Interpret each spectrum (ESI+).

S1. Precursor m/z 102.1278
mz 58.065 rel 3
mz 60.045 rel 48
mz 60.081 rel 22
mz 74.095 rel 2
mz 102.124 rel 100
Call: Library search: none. Formula: undetermined. Mass differences fit C3H6 to 60.081. Low-mass fragments fit 60.081 C3H10N+, 58.065 C3H8N+. It comes off at 5 s.

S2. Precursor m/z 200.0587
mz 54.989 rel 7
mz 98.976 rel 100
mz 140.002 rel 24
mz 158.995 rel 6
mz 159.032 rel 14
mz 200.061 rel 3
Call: Likely calcium adduct ion: CaC7H14NO3+. It comes off at 6 s.

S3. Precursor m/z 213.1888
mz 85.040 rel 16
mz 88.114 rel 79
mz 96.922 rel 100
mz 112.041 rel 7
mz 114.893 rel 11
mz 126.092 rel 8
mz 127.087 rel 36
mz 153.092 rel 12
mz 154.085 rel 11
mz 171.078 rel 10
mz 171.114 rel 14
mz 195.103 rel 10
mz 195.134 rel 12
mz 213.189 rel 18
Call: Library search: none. Formula: undetermined. It comes off at 21 s.

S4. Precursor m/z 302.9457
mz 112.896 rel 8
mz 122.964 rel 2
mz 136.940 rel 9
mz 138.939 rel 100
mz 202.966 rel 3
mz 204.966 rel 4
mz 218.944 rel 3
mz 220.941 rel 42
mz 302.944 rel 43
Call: Likely inorganic or metal-containing ion. It comes off at 22 s.

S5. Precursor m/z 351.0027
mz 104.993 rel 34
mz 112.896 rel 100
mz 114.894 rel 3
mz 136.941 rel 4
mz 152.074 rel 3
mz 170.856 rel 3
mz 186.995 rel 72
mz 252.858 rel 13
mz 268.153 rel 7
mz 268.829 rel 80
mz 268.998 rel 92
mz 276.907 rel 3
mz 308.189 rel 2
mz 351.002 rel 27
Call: Likely inorganic or metal-containing ion. It comes off at 22 s.

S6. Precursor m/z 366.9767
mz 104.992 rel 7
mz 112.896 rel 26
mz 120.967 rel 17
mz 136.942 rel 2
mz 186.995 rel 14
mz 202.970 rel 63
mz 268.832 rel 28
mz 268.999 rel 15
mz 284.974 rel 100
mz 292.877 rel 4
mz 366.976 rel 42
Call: Likely inorganic or metal-containing ion. It comes off at 22 s.

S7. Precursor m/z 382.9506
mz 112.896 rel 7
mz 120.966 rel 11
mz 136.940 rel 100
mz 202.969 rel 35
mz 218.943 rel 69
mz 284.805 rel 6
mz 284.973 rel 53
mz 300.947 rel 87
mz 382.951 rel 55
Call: Likely inorganic or metal-containing ion. It comes off at 22 s.

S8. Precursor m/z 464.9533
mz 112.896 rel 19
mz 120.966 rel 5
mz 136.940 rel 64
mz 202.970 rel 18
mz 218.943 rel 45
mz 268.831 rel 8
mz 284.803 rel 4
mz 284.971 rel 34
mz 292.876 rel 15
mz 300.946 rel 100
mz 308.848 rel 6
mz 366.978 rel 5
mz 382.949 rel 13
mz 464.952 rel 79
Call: Likely inorganic or metal-containing ion. It comes off at 23 s.

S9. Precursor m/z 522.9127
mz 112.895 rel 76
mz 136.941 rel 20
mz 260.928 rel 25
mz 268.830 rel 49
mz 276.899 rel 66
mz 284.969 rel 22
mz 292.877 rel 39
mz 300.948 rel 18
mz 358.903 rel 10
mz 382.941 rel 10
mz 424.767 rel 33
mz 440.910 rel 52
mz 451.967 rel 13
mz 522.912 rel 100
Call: Likely inorganic or metal-containing ion. It comes off at 23 s.

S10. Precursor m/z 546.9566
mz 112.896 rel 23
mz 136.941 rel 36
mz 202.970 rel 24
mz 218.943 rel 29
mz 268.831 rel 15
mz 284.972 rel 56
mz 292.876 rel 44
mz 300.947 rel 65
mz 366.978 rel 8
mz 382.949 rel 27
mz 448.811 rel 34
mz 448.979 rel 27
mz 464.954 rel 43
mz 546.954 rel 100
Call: Likely inorganic or metal-containing ion. It comes off at 23 s.

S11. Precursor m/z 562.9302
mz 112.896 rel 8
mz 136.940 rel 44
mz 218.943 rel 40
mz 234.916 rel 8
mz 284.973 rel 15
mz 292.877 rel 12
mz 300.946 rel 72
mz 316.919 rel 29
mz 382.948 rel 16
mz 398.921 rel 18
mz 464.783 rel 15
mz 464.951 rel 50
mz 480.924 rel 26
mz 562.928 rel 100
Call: Likely inorganic or metal-containing ion. It comes off at 23 s.

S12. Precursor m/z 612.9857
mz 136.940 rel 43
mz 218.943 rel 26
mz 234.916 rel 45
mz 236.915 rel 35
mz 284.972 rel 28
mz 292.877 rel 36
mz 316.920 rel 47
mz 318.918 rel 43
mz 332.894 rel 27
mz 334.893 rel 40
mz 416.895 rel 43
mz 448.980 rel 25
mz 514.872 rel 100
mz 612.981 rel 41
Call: Likely inorganic or metal-containing ion. It comes off at 23 s.

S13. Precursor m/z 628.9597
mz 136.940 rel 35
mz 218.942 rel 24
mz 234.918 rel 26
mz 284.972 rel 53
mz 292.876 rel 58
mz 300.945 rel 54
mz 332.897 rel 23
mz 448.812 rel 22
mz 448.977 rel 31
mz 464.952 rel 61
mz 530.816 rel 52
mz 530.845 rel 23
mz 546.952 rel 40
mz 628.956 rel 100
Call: Likely inorganic or metal-containing ion. It comes off at 24 s.

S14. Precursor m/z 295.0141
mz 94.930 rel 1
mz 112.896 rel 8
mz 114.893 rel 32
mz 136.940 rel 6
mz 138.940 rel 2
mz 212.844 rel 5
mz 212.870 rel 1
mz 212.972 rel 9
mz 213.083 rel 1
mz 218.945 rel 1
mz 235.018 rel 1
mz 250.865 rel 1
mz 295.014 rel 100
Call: Likely inorganic or metal-containing ion. It comes off at 24 s.

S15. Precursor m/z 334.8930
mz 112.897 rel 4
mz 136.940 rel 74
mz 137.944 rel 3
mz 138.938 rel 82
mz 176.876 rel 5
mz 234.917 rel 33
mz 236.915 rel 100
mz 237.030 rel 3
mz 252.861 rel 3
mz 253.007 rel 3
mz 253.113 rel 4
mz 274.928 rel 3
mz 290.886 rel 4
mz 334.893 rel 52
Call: Likely inorganic or metal-containing ion. It comes off at 25 s.

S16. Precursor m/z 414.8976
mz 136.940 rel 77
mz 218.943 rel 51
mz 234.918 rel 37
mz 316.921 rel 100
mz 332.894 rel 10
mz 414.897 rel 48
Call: Likely inorganic or metal-containing ion. It comes off at 25 s.

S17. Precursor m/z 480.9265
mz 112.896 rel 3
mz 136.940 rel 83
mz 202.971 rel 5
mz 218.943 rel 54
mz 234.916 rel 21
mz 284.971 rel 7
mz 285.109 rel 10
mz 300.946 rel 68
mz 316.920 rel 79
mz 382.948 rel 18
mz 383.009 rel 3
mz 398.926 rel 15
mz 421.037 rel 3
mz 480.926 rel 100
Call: Likely inorganic or metal-containing ion. It comes off at 25 s.

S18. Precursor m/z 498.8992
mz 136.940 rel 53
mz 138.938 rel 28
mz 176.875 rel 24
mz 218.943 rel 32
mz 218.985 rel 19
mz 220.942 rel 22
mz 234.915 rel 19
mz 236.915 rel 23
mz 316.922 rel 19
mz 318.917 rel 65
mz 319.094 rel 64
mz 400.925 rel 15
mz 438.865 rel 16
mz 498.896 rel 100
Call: Likely inorganic or metal-containing ion. It comes off at 26 s.

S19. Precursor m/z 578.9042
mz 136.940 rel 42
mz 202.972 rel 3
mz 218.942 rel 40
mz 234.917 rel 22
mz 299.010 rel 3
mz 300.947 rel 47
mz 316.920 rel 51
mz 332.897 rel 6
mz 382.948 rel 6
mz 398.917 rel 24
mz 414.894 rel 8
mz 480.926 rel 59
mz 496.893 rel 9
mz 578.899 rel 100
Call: Likely inorganic or metal-containing ion. It comes off at 26 s.

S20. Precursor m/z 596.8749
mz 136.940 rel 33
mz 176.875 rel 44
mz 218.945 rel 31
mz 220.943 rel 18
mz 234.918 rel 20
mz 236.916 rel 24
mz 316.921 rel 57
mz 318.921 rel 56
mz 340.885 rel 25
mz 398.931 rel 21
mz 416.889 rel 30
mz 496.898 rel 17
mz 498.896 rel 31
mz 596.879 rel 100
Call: Likely inorganic or metal-containing ion. It comes off at 26 s.

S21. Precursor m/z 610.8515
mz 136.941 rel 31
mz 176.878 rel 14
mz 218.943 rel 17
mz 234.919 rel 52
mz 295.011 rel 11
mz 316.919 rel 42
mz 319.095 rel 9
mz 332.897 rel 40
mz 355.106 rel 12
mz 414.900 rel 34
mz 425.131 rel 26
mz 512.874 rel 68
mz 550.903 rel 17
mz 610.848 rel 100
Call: Likely inorganic or metal-containing ion. It comes off at 26 s.

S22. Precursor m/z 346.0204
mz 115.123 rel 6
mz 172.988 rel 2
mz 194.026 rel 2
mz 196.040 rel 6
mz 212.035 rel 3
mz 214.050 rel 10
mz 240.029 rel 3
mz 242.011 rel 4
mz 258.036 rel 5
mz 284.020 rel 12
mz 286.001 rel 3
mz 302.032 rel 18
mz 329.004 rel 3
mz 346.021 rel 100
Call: Likely metal adduct ion. It comes off at 27 s.

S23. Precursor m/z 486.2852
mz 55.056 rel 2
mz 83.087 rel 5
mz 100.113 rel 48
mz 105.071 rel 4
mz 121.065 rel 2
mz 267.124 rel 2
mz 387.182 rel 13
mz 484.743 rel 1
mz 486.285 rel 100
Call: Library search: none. Formula: undetermined. Low-mass fragments fit 105.071 C8H9+, 83.087 C6H11+. It comes off at 28 s.

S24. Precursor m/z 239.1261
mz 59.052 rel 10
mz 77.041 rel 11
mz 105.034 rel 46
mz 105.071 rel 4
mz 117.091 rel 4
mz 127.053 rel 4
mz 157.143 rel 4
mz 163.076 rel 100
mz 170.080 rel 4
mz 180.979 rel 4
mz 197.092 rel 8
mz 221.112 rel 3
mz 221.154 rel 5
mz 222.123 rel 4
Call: C13H19O4+; most likely C13H18O4 as [M+H]+. No structure assigned. A better scan would help confirm this. It comes off at 29 s.
Ranked candidates for C13H18O4 [M+H]+: 1-(2-hydroxypropoxy)propan-2-yl benzoate, CC(O)COCC(C)OC(=O)c1ccccc1: 30%; 3-(3-hydroxypropoxy)propyl benzoate, O=C(OCCCOCCCO)c1ccccc1: 11%; 2-(2-hydroxypropoxy)propyl benzoate, CC(O)COC(C)COC(=O)c1ccccc1: 5%; 1-(1-hydroxypropan-2-yloxy)propan-2-yl benzoate, CC(CO)OCC(C)OC(=O)c1ccccc1: 5%; 2-(1-hydroxypropan-2-yloxy)propyl benzoate, CC(CO)OC(C)COC(=O)c1ccccc1: 3%; other: 46%

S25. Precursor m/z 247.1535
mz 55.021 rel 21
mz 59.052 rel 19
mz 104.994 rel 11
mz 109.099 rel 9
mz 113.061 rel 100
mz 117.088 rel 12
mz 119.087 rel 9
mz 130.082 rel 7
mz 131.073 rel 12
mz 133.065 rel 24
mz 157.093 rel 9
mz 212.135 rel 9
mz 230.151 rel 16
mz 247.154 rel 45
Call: Main product ions: 133.065 C9H9O+, 113.061 C6H9O2+. C12H23O5+; most likely C12H22O5 as [M+H]+. No structure assigned. It comes off at 29 s.
Ranked candidates for C12H22O5 [M+H]+: ascr#2, CC(=O)CCC(C)OC1OC(C)C(O)CC1O: 12%; C=CC(=O)OC(C)COCC(C)OCC(C)O (in silico): 3%; 2-[2-(2-hydroxypropoxy)propoxy]propyl prop-2-enoate, C=CC(=O)OCC(C)OCC(C)OCC(C)O (in silico): 3%; C=CC(=O)OC(C)COC(C)COC(C)CO (in silico): 3%; other: 79%

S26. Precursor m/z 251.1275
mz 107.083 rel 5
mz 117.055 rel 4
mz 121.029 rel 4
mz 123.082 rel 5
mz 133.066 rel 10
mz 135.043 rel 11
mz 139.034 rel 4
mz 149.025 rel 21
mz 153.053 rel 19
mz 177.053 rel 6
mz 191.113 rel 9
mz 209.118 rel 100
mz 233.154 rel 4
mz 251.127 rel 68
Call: Ion formula probably C14H19O4+. A better scan would help confirm this. It comes off at 30 s.

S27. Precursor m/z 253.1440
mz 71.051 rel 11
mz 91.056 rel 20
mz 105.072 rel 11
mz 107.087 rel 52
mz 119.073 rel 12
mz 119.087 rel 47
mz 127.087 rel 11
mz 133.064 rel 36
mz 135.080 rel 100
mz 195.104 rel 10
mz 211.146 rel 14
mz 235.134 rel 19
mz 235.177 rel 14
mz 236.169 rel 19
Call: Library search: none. Formula: undetermined. Mass differences fit H2O to 235.134, C6H10O4 to 107.087. It comes off at 30 s.

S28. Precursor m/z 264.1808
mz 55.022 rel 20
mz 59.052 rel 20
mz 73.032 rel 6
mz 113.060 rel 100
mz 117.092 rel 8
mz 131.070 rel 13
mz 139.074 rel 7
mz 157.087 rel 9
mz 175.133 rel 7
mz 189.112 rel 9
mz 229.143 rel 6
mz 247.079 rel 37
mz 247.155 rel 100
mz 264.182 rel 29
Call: Peaks explained: 247.155 C12H23O5+, 113.060 C6H9O2+. C12H26NO5+; most likely C12H22O5 as [M+NH4]+. No structure assigned. It comes off at 30 s.

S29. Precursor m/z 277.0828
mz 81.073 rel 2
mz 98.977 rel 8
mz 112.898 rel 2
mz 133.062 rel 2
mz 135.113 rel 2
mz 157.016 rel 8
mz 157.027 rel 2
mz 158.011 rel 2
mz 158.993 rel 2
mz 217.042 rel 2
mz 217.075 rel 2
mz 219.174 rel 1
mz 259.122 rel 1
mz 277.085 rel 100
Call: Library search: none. Formula: undetermined. It comes off at 30 s.

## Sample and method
Sample origin: Homo sapiens
Run details: treatment: rest; method: reversed-phase LC-MS, positive mode, QTOF; clinical group: healthy control; material: plasma
Dataset: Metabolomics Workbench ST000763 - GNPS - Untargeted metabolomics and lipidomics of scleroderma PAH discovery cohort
